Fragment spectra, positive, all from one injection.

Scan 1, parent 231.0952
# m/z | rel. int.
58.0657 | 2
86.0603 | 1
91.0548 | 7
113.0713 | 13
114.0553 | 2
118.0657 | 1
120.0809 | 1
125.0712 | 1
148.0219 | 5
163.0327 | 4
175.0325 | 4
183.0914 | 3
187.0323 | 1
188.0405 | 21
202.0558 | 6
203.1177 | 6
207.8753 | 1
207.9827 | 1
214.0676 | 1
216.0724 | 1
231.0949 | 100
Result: Mass differences fit CH4S to 183.0914, C4H8 to 175.0325, C5H8 to 163.0327. By mass alone: 120.0809 C8H10N+, 118.0657 C8H8N+, 91.0548 C7H7+, 58.0657 C3H8N+. Commonly read as 91.0548 (benzyl or tropylium), though other structures fit. Retention time: 4.5 min.

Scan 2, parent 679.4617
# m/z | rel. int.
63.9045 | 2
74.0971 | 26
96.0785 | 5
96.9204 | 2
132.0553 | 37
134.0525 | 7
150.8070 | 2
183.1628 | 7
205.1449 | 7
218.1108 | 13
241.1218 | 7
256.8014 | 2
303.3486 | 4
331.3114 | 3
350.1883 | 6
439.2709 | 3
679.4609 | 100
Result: Ion formula C33H68NaO12+; adduct and structure open. This ion alone may not settle the call. Retention time: 4.5 min.

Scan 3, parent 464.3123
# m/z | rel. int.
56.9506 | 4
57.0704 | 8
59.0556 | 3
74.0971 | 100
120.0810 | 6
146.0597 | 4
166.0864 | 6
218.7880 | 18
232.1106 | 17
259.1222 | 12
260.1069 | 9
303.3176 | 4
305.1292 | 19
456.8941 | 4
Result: By mass alone: 120.0810 C8H10N+, 57.0704 C4H9+. Retention time: 4.5 min.

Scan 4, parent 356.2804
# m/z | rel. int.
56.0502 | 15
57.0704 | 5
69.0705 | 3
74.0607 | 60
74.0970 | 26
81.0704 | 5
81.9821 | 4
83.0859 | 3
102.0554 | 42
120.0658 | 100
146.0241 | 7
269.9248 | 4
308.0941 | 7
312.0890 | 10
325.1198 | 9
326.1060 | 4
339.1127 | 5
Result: Tentatively the lipid FA 16:1 amide of threonine (C20H37NO4, [M+H]+). Retention time: 4.5 min.
Fragment ions: 120.0658 C4H10NO3+ | 102.0554 C4H8NO2+ | 81.0704 C6H9+ | 74.0970 C4H12N+ | 74.0607 C3H8NO+ | 57.0704 C4H9+ | 56.0502 C3H6N+

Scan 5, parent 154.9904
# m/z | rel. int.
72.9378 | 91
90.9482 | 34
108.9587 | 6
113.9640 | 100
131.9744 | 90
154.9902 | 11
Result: Likely inorganic or metal-containing ion. Retention time: 4.5 min.

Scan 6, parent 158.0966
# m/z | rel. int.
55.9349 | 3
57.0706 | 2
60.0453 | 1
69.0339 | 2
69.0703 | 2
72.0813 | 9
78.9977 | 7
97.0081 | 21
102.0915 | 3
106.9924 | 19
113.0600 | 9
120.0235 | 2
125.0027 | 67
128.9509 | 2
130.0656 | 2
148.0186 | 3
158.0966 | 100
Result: No annotation. Retention time: 4.6 min.

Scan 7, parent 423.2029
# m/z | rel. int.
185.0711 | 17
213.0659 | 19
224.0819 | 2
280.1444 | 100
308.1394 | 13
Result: Tentatively CC(C)CC(NC(=O)c1cc2c(cn1)[nH]c1ccccc12)C(=O)N1CCCC1C(=O)O or a related isomer (C23H26N4O4, [M+H]+). Likely class: Carboxylic acids and derivatives. Retention time: 4.6 min.
Fragment ions: 308.1394 C18H18N3O2+ (loss of C5H9NO2) | 280.1444 C17H18N3O+ (loss of C6H9NO3) | 213.0659 C12H9N2O2+ | 185.0711 C11H9N2O+
Possible structures for C23H26N4O4 [M+H]+ (probability): CC(C)CC(NC(=O)c1cc2c(cn1)[nH]c1ccccc12)C(=O)N1CCCC1C(=O)O 0.64 | CCC(C)C(NC(=O)c1cc2c(cn1)[nH]c1ccccc12)C(=O)N1CCCC1C(=O)O 0.06 | other 0.30

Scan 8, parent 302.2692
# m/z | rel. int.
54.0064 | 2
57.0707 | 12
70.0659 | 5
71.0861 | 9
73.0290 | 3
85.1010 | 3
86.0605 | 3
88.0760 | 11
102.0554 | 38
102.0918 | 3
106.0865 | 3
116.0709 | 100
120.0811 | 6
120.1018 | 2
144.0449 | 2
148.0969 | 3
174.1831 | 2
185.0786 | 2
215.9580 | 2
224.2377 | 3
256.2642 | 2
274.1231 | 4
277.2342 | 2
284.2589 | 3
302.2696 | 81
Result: Likely CCCCCCCCCCCCCNC(C(=O)O)C(C)O or a close isomer (C17H35NO3, [M+H]+). Retention time: 4.6 min.
Fragment ions: 302.2696 C17H36NO3+ precursor | 120.0811 C8H10N+ (loss of C9H26O3) | 116.0709 C5H10NO2+ (loss of C12H26O) | 102.0554 C4H8NO2+ | 88.0760 C4H10NO+ | 71.0861 C5H11+ | 70.0659 C4H8N+ | 57.0707 C4H9+
Possible structures for C17H35NO3 [M+H]+ (probability): CCCCCCCCCCCCCNC(C(=O)O)C(C)O 0.80 | 3-hydroxy-2-(tetradecylamino)propanoic acid, CCCCCCCCCCCCCCNC(CO)C(=O)O 0.06 | other 0.14

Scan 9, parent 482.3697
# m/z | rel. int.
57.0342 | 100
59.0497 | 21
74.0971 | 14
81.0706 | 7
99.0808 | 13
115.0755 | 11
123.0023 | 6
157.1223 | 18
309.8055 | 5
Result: Likely formula C24H48O8 ([M+NH4]+, ion C24H52NO8+). Likely class: Organooxygen compounds. Retention time: 4.6 min.
Fragment ions: 157.1223 C9H17O2+ | 115.0755 C6H11O2+ | 99.0808 C6H11O+ | 81.0706 C6H9+ | 59.0497 C3H7O+ | 57.0342 C3H5O+
Possible structures for C24H48O8 [M+NH4]+ (probability): C=CCOCC(C)OCC(C)OCC(C)OCC(C)OCC(C)OCC(C)OCC(C)O (in silico) 0.22 | other 0.78

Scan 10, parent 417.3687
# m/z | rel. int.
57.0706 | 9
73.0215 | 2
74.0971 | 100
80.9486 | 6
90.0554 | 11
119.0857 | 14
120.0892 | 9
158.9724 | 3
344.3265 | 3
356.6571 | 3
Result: By mass alone: 119.0857 C9H11+, 90.0554 C3H8NO2+. Retention time: 4.6 min.

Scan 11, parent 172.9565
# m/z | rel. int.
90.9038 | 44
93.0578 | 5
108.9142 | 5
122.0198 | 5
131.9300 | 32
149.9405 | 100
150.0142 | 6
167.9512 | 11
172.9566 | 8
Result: Likely inorganic or metal-containing ion. Retention time: 4.6 min.

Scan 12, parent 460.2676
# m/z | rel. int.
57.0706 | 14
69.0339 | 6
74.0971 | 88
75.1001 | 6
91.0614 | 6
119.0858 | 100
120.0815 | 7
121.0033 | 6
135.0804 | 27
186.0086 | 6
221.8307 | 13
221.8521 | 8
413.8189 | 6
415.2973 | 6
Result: By mass alone: 135.0804 C9H11O+, 120.0815 C8H10N+, 119.0858 C9H11+, 69.0339 C4H5O+. Retention time: 4.6 min.

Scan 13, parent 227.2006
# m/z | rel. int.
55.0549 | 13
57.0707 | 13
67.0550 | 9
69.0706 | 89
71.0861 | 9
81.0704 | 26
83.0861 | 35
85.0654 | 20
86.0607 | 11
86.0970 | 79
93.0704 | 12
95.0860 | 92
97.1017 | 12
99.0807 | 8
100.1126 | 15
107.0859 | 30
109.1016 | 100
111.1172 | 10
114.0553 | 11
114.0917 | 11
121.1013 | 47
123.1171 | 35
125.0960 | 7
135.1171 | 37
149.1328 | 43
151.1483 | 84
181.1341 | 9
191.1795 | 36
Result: Mass differences fit 2 H2O to 191.1795. By mass alone: 151.1483 C11H19+, 125.0960 C8H13O+, 123.1171 C9H15+, 111.1172 C8H15+, 109.1016 C8H13+, 99.0807 C6H11O+, 97.1017 C7H13+, 95.0860 C7H11+, 85.0654 C5H9O+, 83.0861 C6H11+, 81.0704 C6H9+, 71.0861 C5H11+. Retention time: 4.6 min.

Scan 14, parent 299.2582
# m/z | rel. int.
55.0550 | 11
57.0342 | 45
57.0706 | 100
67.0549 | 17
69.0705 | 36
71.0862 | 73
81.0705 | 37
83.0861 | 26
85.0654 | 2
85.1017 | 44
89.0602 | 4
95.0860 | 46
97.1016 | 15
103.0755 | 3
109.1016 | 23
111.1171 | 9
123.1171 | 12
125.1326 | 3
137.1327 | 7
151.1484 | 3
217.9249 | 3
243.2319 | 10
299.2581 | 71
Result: Tentatively the lipid MG 15:0 (C18H36O4, [M+H-H2O]+). Retention time: 4.7 min.
Fragment ions: 299.2581 C18H35O3+ precursor | 243.2319 C15H31O2+ (loss of C3H4O) | 137.1327 C10H17+ (loss of C8H18O3) | 123.1171 C9H15+ (loss of C9H20O3) | 111.1171 C8H15+ (loss of C10H20O3) | 109.1016 C8H13+ (loss of C10H22O3) | 97.1016 C7H13+ | 95.0860 C7H11+ | 85.1017 C6H13+ | 83.0861 C6H11+ | 81.0705 C6H9+ | 71.0862 C5H11+ | 69.0705 C5H9+ | 67.0549 C5H7+ | 57.0706 C4H9+ | 57.0342 C3H5O+ | 55.0550 C4H7+

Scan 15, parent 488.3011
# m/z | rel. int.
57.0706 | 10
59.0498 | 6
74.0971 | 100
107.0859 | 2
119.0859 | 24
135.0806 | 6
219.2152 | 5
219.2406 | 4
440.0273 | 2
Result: Tentative composition C28H42NO6+. This scan alone may not settle the call. Retention time: 4.7 min.
Fragment ions: 135.0806 C9H11O+ | 119.0859 C9H11+ | 74.0971 C4H12N+ | 59.0498 C3H7O+ | 57.0706 C4H9+

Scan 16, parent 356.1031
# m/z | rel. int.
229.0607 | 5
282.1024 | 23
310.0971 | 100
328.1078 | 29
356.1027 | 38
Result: Likely Pityriacitrin B, O=C(O)c1cc2c([nH]c3ccccc32)c(C(=O)c2c[nH]c3ccccc23)n1 (C21H13N3O3, [M+H]+). Likely class: Harmala alkaloids. Retention time: 4.7 min.
Fragment ions: 356.1027 C21H14N3O3+ precursor | 328.1078 C20H14N3O2+ (loss of CO) | 310.0971 C20H12N3O+ (loss of CH2O2) | 282.1024 C19H12N3+ (loss of C2H2O3) | 229.0607 C12H9N2O3+ (loss of C9H5N)
Possible structures for C21H13N3O3 [M+H]+ (probability): Pityriacitrin B, O=C(O)c1cc2c([nH]c3ccccc32)c(C(=O)c2c[nH]c3ccccc23)n1 0.74 | other 0.26

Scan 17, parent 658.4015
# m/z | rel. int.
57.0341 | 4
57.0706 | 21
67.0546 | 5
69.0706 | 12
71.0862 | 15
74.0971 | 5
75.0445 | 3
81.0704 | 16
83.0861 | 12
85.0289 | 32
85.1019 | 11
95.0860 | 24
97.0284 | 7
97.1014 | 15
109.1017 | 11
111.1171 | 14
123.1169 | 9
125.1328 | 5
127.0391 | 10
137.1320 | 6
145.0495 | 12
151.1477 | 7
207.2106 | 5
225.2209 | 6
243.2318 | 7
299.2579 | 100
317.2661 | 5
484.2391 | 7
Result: Tentative composition C30H60NO14+. Retention time: 4.7 min.
Fragment ions: 484.2391 C20H38NO12+ (loss of C10H22O2) | 299.2579 C18H35O3+ | 243.2318 C15H31O2+ | 225.2209 C15H29O+ | 207.2106 C15H27+ | 151.1477 C11H19+ | 145.0495 C6H9O4+ | 137.1320 C10H17+ | 127.0391 C6H7O3+ | 125.1328 C9H17+ | 123.1169 C9H15+ | 111.1171 C8H15+ | 109.1017 C8H13+ | 97.1014 C7H13+ | 97.0284 C5H5O2+ | 95.0860 C7H11+ | 85.1019 C6H13+ | 85.0289 C4H5O2+ | 83.0861 C6H11+ | 81.0704 C6H9+ | 71.0862 C5H11+ | 69.0706 C5H9+ | 67.0546 C5H7+ | 57.0706 C4H9+

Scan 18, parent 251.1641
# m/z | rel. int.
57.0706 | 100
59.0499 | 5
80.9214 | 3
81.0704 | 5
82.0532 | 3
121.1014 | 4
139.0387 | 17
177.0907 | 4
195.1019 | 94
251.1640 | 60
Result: Likely 3,5-Di-Tert-Butyl-4-Hydroxybenzoic Acid, CC(C)(C)c1cc(C(=O)O)cc(C(C)(C)C)c1O (C15H22O3, [M+H]+). Likely class: Benzene and substituted derivatives. Retention time: 4.7 min.
Fragment ions: 251.1640 C15H23O3+ precursor | 195.1019 C11H15O3+ from *c1cc(C(=O)O)cc(C(C)(C)C)c1O | 139.0387 C7H7O3+ (loss of C8H16) | 81.0704 C6H9+ (loss of C9H14O3) | 59.0499 C3H7O+ (loss of C12H16O2) | 57.0706 C4H9+ from *C(C)(C)C
Possible structures for C15H22O3 [M+H]+ (probability): 3,5-Di-Tert-Butyl-4-Hydroxybenzoic Acid, CC(C)(C)c1cc(C(=O)O)cc(C(C)(C)C)c1O 0.70 | other 0.30

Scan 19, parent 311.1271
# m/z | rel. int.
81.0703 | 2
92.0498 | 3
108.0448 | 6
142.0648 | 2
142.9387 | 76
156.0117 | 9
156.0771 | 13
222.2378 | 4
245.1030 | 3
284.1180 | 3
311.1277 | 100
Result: Tentative composition C19H19O4+. This spectrum alone may not be enough to confirm it. Retention time: 4.7 min.

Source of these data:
Species: Bacillus subtilis
Study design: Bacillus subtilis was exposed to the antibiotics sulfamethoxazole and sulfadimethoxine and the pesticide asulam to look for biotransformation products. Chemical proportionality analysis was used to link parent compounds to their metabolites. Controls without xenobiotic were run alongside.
Treatment: sulfadimethoxine
Study: ChemProp2-Xenobiotic Metabolism
Accession: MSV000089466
